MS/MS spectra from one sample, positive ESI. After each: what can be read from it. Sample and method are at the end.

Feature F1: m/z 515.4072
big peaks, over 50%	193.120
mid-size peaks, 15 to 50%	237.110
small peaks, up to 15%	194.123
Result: Formula candidates: C31H56NaO4+ (73% of fragment height). Retention 22.2 min.

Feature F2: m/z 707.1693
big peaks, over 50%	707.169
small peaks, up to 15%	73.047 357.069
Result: Likely siloxane background ion. A better scan would help confirm this. Retention 21.3 min.

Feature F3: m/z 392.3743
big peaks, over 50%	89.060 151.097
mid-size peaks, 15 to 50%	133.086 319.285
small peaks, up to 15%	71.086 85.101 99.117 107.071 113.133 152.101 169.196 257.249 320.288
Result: [M+NH4]+ of C22H46O4; a weak lead is 1-[2-[2-(2-hexoxyethoxy)ethoxy]ethoxy]decane, CCCCCCCCCCOCCOCCOCCOCCCCCC or something close to it. Retention 20.4 min.
Assigned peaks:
- 319.285 C18H39O4+
- 169.196 C12H25+
- 151.097 C6H15O4+
- 113.133 C8H17+
- 107.071 C4H11O3+
- 99.117 C7H15+
- 85.101 C6H13+
- 71.086 C5H11+

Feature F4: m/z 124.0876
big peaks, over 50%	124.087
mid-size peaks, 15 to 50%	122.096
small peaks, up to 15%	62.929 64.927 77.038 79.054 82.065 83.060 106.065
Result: Best ion formula, uncertain: C6H10N3+. Retention 22.2 min.

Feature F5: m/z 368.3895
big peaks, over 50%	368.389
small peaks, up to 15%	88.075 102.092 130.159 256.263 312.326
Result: [M+H]+ of C24H49NO; a weak lead is N-octylhexadecanamide, CCCCCCCCCCCCCCCC(=O)NCCCCCCCC or something close to it. Retention 22.8 min.
Candidates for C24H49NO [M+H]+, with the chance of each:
- N,N-dibutylhexadecanamide, CCCCCCCCCCCCCCCC(=O)N(CCCC)CCCC, p=0.11
- N-octylhexadecanamide, CCCCCCCCCCCCCCCC(=O)NCCCCCCCC, p=0.10
- other, p=0.79
Assigned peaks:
- 368.389 C24H50NO+ precursor
- 312.326 C20H42NO+
- 256.263 C16H34NO+
- 130.159 C8H20N+
- 102.092 C5H12NO+
- 88.075 C4H10NO+

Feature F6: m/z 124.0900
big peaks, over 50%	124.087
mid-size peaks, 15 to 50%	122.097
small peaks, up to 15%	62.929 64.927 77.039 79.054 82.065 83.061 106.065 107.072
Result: Small ions: 79.054 C6H7+. Retention 23.2 min.

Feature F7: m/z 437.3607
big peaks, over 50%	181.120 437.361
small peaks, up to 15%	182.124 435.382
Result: C25H50NaO4+; most likely C25H50O4 as [M+Na]+. No structure assigned. Retention 21.9 min.
Assigned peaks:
- 437.361 C25H50NaO4+ precursor
- 181.120 C9H18NaO2+

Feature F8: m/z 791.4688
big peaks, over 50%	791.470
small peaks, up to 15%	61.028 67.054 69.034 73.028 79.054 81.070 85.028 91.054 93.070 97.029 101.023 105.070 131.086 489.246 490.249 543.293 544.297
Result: Small ions: 131.086 C10H11+, 105.070 C8H9+, 101.023 C4H5O3+, 97.029 C5H5O2+, 93.070 C7H9+, 91.054 C7H7+, 85.028 C4H5O2+, 81.070 C6H9+, 79.054 C6H7+, 73.028 C3H5O2+, 69.034 C4H5O+, 67.054 C5H7+, 61.028 C2H5O2+. Often a marker: 91.054 (benzyl or tropylium); isomers are possible. Retention 20.5 min.

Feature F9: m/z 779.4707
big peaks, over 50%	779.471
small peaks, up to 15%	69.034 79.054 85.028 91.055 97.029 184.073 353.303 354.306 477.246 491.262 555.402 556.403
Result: Small ions: 97.029 C5H5O2+, 91.055 C7H7+, 85.028 C4H5O2+, 79.054 C6H7+, 69.034 C4H5O+. Often a marker: 91.055 (benzyl or tropylium); isomers are possible. Retention 20.6 min.

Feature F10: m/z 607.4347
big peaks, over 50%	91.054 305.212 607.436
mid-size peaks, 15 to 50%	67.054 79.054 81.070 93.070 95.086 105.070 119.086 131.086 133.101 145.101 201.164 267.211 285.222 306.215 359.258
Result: Best ion formula, uncertain: C39H59O5+. Retention 20.5 min.
Assigned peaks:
- 607.436 C39H59O5+ precursor
- 359.258 C23H35O3+
- 305.212 C19H29O3+
- 285.222 C20H29O+
- 267.211 C20H27+
- 201.164 C15H21+
- 145.101 C11H13+
- 133.101 C10H13+
- 131.086 C10H11+
- 119.086 C9H11+
- 105.070 C8H9+
- 95.086 C7H11+
- 93.070 C7H9+
- 91.054 C7H7+
- 81.070 C6H9+
- 79.054 C6H7+
- 67.054 C5H7+

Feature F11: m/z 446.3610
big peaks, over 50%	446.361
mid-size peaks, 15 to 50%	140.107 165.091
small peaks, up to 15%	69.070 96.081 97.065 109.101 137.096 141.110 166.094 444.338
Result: Formula candidates: C28H48NO3+ (78% of fragment height). Small ions: 140.107 C8H14NO+, 109.101 C8H13+, 97.065 C6H9O+, 69.070 C5H9+. Retention 22.4 min.

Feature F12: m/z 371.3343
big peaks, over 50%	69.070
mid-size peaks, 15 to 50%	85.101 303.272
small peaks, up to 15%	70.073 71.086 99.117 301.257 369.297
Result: Best ion formula, uncertain: C23H47OS+. Retention 23.1 min.
Assigned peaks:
- 303.272 C18H39OS+
- 301.257 C18H37OS+
- 99.117 C7H15+
- 85.101 C6H13+
- 71.086 C5H11+
- 69.070 C5H9+

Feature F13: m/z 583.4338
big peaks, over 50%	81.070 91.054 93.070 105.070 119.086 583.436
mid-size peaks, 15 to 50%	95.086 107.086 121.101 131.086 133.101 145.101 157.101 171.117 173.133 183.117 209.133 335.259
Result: Best ion formula, uncertain: C37H59O5+. Retention 20.7 min.
Assigned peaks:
- 583.436 C37H59O5+ precursor
- 335.259 C21H35O3+
- 209.133 C16H17+
- 183.117 C14H15+
- 173.133 C13H17+
- 171.117 C13H15+
- 157.101 C12H13+
- 145.101 C11H13+
- 133.101 C10H13+
- 131.086 C10H11+
- 121.101 C9H13+
- 119.086 C9H11+
- 107.086 C8H11+
- 105.070 C8H9+
- 95.086 C7H11+
- 93.070 C7H9+
- 91.054 C7H7+
- 81.070 C6H9+

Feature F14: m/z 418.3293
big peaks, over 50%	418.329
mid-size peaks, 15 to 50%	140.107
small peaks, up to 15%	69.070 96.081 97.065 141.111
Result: Small ions: 97.065 C6H9O+, 69.070 C5H9+. Retention 21.2 min.

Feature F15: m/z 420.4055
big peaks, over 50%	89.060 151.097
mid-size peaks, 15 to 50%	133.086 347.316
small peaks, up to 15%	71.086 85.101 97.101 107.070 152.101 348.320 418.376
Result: [M+NH4]+ of C24H50O4; a weak lead is 2-[2-(2-octadecoxyethoxy)ethoxy]ethanol, CCCCCCCCCCCCCCCCCCOCCOCCOCCO or something close to it. Retention 21.6 min.
Candidates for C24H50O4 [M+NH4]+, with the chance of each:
- 2-[2-(2-octadecoxyethoxy)ethoxy]ethanol, CCCCCCCCCCCCCCCCCCOCCOCCOCCO, p=0.61
- CC(C)CCCCCCCCCCCCCCCOCCOCCOCCO (in silico), p=0.03
- other, p=0.36
Assigned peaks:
- 347.316 C20H43O4+
- 151.097 C6H15O4+
- 107.070 C4H11O3+
- 97.101 C7H13+
- 85.101 C6H13+
- 71.086 C5H11+

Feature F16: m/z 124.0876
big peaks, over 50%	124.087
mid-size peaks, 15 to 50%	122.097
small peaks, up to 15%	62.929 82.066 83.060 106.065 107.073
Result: Best ion formula, uncertain: C6H10N3+. Retention 21.1 min.

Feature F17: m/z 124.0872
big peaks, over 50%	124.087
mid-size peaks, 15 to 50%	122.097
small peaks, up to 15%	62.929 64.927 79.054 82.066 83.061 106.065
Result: Best ion formula, uncertain: C6H10N3+. Retention 21.6 min.

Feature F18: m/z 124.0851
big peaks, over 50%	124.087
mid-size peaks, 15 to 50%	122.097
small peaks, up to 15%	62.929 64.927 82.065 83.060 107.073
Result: Small ions: 83.060 C4H7N2+. Retention 21.4 min.

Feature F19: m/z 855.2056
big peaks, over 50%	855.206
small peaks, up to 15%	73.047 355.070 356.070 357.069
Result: Likely siloxane background ion. Retention 22.8 min.

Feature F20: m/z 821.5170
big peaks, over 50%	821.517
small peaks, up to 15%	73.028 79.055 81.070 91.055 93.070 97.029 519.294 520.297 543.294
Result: Small ions: 97.029 C5H5O2+, 93.070 C7H9+, 91.055 C7H7+, 81.070 C6H9+, 79.055 C6H7+, 73.028 C3H5O2+. Often a marker: 91.055 (benzyl or tropylium); isomers are possible. Retention 21.7 min.

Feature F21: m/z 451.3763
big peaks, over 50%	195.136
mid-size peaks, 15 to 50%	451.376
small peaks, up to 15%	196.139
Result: Best ion formula, uncertain: C26H52NaO4+. Retention 22.0 min.
Assigned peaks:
- 451.376 C26H52NaO4+ precursor
- 195.136 C10H20NaO2+

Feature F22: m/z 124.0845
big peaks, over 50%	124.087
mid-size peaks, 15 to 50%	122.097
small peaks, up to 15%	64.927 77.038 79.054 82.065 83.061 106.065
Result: No confident match or formula. Retention 21.8 min.

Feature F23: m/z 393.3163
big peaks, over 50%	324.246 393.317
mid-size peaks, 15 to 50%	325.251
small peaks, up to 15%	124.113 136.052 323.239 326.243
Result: Formula candidates: C28H41O+ (47% of fragment height). Retention 23.1 min.

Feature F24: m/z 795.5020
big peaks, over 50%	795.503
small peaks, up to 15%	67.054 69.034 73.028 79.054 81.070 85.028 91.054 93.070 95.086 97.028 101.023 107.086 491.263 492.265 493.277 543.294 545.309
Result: Small ions: 107.086 C8H11+, 101.023 C4H5O3+, 95.086 C7H11+, 93.070 C7H9+, 91.054 C7H7+, 85.028 C4H5O2+, 81.070 C6H9+, 79.054 C6H7+, 73.028 C3H5O2+, 69.034 C4H5O+, 67.054 C5H7+. Often a marker: 91.054 (benzyl or tropylium); isomers are possible. Retention 21.5 min.

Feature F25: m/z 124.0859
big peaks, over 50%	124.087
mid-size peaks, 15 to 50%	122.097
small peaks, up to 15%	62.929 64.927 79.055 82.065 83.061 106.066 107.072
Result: Small ions: 83.061 C4H7N2+, 82.065 C5H8N+, 79.055 C6H7+. Retention 22.3 min.

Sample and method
Species: Pseudo-nitzschia multistriata
Instrument: Bruker Daltonics maXis series
Preparation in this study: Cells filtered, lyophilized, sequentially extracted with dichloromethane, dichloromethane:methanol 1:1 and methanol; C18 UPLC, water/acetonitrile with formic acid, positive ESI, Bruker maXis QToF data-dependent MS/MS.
Medium: artificial sea water
Material: cell pellet endo-metabolites
Project: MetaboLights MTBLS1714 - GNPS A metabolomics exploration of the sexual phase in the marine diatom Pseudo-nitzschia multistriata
